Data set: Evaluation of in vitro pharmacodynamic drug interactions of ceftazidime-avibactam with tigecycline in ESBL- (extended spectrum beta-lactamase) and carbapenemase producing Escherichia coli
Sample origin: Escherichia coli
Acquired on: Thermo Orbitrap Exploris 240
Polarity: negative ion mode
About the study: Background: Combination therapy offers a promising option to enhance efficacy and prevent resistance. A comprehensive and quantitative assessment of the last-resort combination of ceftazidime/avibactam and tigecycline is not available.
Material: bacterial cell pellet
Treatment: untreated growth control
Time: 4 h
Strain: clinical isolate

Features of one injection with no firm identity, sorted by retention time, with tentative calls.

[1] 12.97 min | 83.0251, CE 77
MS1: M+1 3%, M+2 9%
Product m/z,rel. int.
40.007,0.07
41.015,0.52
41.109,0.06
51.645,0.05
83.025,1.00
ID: Ion C3H3N2O-, likely [M-H]- of C3H4N2O; structure open.
Structure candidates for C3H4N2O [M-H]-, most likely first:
- N-cyanoacetamide, CC(=O)NC#N, p=45%
- not listed, p=55%

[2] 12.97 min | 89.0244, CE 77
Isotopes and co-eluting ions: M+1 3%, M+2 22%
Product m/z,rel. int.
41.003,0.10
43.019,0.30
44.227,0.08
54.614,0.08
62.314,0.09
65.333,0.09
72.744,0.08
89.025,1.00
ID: Composition C3H5O3-; not identified further.

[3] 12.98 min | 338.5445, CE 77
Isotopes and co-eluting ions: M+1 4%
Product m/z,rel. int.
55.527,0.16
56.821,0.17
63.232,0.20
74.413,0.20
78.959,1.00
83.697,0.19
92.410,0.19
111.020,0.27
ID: Reads as inorganic or metal-containing ion. This scan alone may not settle the call.

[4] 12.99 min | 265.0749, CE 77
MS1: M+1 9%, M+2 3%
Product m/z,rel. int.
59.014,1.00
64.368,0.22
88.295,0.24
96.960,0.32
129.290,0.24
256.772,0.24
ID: Best ion formula, uncertain: C10H17O6S-.
Annotated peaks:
- 59.014: C2H3O2-
- 96.960: HO4S-

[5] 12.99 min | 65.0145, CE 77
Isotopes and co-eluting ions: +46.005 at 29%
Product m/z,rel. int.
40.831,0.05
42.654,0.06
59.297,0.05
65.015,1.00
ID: Composition C3HN2-; not identified further. This scan alone may not settle the call.

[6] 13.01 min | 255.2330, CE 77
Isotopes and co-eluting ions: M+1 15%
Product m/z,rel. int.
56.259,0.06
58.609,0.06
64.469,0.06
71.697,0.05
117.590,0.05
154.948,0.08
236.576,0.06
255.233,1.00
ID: Composition C16H31O2-; not identified further. This scan alone may not settle the call.

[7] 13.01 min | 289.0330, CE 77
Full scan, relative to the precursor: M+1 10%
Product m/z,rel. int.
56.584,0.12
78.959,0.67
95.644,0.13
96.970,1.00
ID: Ion C7H14O10P-, likely [M-H]- of C7H15O10P; structure open. Likely class: Organooxygen compounds.
Annotated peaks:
- 78.959: O3P-
- 96.970: H2O4P-
Structure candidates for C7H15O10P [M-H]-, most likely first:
- O=C(C(O)C(O)CO)C(O)C(O)COP(=O)(O)O, p=29%
- O=P(O)(O)OCC1(O)OC(CO)C(O)C(O)C1O, p=9%
- glycero-manno-heptose 7-phosphate, O=P(O)(O)OCC(O)C1OC(O)C(O)C(O)C1O, p=6%
- glycero-manno-heptose 1-phosphate, O=P(O)(O)OC1OC(C(O)CO)C(O)C(O)C1O, p=4%
- not listed, p=52%

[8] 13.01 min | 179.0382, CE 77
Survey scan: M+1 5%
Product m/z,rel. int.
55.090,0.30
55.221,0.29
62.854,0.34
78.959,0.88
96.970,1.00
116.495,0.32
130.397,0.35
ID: Reads as inorganic or metal-containing ion. This scan alone may not settle the call.
